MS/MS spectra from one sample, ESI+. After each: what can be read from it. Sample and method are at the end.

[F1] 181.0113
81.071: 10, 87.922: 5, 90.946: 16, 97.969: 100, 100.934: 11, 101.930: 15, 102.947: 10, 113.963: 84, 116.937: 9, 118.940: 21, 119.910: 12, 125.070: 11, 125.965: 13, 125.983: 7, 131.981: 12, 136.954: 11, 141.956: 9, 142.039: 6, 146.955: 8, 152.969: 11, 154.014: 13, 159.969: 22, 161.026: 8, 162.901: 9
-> Reads as inorganic or metal-containing ion. (p = 0.65). RT 126 s.

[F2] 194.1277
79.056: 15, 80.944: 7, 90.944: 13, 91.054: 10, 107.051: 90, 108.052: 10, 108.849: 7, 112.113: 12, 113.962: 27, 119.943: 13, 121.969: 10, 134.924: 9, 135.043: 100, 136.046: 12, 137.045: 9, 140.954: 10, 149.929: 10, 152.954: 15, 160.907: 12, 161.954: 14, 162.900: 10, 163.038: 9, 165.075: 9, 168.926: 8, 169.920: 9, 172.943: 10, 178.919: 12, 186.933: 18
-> Tentative composition C10H16N3O+. This spectrum alone may not be enough to confirm it. Much of the strong signal is not assigned to this ion. RT 88 s.

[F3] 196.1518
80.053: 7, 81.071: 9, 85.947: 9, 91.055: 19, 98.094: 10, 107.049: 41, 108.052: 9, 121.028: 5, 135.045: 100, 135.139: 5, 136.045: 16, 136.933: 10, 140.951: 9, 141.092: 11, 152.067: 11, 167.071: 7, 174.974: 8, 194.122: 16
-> Unassigned. RT 356 s.

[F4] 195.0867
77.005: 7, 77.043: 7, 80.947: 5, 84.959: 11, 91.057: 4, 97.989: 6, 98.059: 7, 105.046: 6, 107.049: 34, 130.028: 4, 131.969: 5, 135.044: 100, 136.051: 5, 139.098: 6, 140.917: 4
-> Tentative composition C8H11N4O2+. This scan alone may not settle the call. RT 215 s.

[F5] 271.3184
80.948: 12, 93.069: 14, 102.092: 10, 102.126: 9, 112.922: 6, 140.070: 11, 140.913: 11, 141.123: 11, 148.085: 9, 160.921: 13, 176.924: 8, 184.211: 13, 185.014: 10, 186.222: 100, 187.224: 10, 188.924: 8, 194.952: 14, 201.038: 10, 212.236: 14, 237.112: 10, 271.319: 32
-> Tentative composition C18H40N+. The selected precursor is its M+1 isotope peak. RT 312 s.

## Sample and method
Acquired on: maXis
Study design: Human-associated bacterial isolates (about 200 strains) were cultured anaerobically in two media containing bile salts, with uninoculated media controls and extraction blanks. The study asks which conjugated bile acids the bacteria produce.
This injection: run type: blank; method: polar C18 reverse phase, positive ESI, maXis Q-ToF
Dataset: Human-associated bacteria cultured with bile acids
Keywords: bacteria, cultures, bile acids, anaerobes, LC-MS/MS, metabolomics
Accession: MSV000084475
